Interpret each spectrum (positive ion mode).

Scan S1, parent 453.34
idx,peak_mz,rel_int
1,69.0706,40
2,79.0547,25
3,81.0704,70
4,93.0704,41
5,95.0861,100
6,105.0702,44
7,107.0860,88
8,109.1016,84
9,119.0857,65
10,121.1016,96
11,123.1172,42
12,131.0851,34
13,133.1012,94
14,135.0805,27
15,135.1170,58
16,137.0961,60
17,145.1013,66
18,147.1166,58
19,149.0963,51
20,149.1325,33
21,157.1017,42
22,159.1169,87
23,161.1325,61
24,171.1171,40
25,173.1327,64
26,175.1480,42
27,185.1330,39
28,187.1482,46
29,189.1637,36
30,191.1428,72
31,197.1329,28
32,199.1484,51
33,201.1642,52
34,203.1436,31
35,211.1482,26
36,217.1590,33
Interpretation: Small ions: 159.1169 C12H15+, 109.1016 C8H13+, 107.0860 C8H11+, 95.0861 C7H11+, 81.0704 C6H9+. Elutes at 372 s.

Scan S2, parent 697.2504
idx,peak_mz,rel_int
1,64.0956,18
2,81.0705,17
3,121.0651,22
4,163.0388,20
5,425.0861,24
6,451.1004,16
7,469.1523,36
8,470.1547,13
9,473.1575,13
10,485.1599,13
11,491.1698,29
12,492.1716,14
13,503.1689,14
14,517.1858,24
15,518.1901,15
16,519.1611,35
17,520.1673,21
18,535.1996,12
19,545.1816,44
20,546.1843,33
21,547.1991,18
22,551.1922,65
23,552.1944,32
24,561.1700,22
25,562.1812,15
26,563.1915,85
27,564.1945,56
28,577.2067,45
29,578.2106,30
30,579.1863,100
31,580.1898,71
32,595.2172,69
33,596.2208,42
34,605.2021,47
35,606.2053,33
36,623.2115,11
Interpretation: Small ions: 121.0651 C8H9O+, 81.0705 C6H9+. Elutes at 369 s.

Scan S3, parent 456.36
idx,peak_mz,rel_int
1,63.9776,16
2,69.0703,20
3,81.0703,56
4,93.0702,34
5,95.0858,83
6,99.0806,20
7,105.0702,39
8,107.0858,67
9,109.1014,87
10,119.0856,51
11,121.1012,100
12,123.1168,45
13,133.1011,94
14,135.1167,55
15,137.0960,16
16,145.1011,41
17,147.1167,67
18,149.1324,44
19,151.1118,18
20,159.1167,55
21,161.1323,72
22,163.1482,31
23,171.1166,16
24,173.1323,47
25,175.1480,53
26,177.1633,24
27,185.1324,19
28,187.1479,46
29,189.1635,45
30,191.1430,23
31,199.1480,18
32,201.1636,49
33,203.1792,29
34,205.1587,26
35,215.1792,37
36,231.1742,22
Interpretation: Small ions: 161.1323 C12H17+, 109.1014 C8H13+, 107.0858 C8H11+, 95.0858 C7H11+, 81.0703 C6H9+. Elutes at 374 s.

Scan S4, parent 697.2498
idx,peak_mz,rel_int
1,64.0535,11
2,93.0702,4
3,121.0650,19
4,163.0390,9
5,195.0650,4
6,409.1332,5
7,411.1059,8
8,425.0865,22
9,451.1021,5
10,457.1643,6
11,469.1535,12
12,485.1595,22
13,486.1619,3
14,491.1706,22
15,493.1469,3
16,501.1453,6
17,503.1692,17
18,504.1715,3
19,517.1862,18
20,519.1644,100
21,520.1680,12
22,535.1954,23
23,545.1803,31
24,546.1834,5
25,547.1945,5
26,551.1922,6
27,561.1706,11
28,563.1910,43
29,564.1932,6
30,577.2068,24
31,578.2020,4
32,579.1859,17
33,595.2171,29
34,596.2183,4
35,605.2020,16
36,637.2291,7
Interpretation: Small ions: 121.0650 C8H9O+. Elutes at 372 s.

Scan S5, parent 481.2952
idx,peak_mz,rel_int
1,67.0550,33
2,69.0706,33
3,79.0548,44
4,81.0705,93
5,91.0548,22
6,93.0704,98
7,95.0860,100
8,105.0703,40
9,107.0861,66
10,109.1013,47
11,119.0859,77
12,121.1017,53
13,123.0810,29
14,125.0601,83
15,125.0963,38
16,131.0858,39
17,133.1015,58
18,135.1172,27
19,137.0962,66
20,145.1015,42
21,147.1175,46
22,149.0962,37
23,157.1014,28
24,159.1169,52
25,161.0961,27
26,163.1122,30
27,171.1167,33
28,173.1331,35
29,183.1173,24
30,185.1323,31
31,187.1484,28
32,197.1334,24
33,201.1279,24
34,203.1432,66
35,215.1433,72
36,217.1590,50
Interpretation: Small ions: 125.0601 C7H9O2+, 119.0859 C9H11+, 95.0860 C7H11+, 93.0704 C7H9+, 81.0705 C6H9+. Elutes at 367 s.

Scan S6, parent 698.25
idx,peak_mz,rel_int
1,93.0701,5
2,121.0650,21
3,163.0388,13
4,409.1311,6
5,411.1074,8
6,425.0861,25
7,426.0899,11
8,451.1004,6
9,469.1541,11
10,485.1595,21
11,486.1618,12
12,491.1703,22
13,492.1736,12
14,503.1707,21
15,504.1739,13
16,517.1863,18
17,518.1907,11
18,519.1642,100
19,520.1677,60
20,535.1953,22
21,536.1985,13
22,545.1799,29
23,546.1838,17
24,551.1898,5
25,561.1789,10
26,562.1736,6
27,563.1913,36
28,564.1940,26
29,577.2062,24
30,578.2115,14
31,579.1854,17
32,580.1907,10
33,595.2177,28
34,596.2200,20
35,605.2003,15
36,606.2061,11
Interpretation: Small ions: 121.0650 C8H9O+, 93.0701 C7H9+. Elutes at 372 s.

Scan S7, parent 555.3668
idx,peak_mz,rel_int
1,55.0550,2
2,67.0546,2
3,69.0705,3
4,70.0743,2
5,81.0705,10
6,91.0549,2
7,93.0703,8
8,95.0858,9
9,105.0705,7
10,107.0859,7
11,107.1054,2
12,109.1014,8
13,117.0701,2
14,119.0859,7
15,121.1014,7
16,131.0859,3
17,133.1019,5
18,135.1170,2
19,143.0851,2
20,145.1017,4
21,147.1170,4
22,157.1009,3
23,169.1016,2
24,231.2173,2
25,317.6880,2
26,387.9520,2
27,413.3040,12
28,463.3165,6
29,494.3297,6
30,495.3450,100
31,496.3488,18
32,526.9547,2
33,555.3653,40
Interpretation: Small ions: 109.1014 C8H13+, 105.0705 C8H9+, 95.0858 C7H11+, 93.0703 C7H9+, 81.0705 C6H9+. Elutes at 372 s.

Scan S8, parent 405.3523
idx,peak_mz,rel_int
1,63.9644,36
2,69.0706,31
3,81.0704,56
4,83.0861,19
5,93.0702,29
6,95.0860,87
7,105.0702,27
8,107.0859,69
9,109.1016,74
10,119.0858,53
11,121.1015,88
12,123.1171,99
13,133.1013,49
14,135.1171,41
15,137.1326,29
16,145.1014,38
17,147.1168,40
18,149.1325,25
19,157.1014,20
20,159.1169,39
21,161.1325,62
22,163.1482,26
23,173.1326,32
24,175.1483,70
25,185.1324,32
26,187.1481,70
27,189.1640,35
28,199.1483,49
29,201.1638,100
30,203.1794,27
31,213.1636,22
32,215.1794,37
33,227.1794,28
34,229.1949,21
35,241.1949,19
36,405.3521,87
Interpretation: Small ions: 161.1325 C12H17+, 109.1016 C8H13+, 107.0859 C8H11+, 95.0860 C7H11+, 81.0704 C6H9+. Elutes at 364 s.

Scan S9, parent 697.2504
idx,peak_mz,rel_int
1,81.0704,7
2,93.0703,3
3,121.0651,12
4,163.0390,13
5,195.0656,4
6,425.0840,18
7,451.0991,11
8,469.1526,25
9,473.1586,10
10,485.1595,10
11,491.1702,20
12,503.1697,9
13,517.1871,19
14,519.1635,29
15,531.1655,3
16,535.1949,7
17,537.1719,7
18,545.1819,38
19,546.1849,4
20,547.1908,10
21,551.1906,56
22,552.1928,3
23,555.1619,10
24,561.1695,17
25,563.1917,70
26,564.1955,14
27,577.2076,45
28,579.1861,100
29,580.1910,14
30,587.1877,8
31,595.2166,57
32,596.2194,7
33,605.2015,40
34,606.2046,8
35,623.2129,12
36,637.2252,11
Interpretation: Small ions: 121.0651 C8H9O+, 81.0704 C6H9+. Elutes at 369 s.

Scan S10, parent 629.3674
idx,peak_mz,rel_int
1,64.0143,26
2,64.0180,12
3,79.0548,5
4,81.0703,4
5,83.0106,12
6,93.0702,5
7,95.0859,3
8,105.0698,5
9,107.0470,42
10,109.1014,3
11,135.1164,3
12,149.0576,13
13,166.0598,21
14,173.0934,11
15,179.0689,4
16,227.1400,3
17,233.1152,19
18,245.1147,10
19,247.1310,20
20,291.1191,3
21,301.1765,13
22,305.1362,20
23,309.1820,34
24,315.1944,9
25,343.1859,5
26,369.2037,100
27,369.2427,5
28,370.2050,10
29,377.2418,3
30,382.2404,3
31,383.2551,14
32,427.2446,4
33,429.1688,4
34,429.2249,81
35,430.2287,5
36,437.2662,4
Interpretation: Small ions: 105.0698 C8H9+, 93.0702 C7H9+, 64.0180 C4H2N+. Elutes at 368 s.

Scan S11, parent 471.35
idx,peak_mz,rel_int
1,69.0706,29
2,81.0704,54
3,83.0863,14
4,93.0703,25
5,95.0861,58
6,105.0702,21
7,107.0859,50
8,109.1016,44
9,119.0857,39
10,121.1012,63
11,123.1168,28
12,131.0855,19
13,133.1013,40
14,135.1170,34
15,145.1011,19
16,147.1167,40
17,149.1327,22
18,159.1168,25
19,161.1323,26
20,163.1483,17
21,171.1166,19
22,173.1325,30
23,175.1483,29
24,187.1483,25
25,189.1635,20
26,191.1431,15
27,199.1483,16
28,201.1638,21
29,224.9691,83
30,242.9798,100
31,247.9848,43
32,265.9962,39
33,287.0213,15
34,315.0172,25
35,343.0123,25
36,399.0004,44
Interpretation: Small ions: 119.0857 C9H11+, 109.1016 C8H13+, 107.0859 C8H11+, 95.0861 C7H11+, 81.0704 C6H9+. Elutes at 374 s.

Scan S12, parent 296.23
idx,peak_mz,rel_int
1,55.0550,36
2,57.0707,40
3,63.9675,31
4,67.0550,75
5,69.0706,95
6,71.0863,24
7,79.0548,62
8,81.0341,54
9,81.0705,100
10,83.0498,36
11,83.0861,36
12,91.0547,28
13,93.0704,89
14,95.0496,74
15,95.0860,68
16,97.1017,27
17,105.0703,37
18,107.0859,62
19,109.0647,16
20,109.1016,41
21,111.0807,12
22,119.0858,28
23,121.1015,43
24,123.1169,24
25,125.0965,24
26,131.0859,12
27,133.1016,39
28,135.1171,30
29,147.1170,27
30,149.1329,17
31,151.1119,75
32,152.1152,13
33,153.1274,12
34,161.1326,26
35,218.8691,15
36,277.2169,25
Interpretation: A weak lead: FA 18:3;O, C18H30O3, [M+H]+. The selected precursor is its M+1 isotope peak. Confidence 0.51. Elutes at 363 s.

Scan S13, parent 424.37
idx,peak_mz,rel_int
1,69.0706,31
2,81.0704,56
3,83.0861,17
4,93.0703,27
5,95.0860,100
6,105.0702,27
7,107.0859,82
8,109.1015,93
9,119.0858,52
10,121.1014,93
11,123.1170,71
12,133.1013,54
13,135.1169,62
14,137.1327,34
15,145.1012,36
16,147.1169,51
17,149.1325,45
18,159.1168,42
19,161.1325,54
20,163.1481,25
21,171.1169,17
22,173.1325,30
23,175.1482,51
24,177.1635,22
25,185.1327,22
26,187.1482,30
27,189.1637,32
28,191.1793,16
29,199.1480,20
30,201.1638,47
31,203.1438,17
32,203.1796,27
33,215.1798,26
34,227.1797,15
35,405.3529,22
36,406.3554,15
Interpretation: Small ions: 161.1325 C12H17+, 109.1015 C8H13+, 107.0859 C8H11+, 95.0860 C7H11+, 81.0704 C6H9+. Elutes at 365 s.

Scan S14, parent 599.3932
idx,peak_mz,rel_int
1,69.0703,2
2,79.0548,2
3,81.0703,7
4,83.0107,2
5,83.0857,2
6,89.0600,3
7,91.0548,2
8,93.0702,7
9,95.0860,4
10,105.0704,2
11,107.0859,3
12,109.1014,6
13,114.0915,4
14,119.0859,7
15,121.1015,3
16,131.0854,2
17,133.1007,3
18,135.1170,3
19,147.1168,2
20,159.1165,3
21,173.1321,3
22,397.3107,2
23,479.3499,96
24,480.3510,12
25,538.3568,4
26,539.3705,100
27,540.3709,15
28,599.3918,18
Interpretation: Small ions: 119.0859 C9H11+, 109.1014 C8H13+, 93.0702 C7H9+, 81.0703 C6H9+. Elutes at 373 s.

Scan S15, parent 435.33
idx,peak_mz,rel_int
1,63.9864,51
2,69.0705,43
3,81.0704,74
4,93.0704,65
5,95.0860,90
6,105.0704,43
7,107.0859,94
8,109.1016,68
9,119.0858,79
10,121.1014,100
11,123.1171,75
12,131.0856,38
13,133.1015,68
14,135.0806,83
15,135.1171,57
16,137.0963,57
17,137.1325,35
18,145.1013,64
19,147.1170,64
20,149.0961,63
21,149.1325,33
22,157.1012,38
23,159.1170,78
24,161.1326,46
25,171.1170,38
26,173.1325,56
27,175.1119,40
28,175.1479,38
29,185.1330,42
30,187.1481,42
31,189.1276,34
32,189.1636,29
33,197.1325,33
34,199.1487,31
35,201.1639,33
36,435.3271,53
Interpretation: Small ions: 159.1170 C12H15+, 135.0806 C9H11O+, 119.0858 C9H11+, 107.0859 C8H11+, 95.0860 C7H11+. Elutes at 373 s.

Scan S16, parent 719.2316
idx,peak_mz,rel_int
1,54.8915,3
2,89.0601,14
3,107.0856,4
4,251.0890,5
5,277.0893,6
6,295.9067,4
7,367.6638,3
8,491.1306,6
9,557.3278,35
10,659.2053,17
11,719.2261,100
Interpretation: Small ions: 107.0856 C8H11+, 89.0601 C4H9O2+. Elutes at 370 s.

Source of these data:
Source: Euphorbiaceae
Mass spectrometer: Q-Exactive Plus
Study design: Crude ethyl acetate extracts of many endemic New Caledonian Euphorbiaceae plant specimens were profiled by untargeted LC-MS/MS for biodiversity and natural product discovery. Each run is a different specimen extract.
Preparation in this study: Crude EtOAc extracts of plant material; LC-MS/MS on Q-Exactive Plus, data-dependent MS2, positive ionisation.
Sample metadata: extract: ethyl acetate; method: Q-Exactive Plus, ddMS2, positive mode; material: plant crude extract; setting: New Caledonia
Title: New Caledonian Euphorbiaceae part2
MassIVE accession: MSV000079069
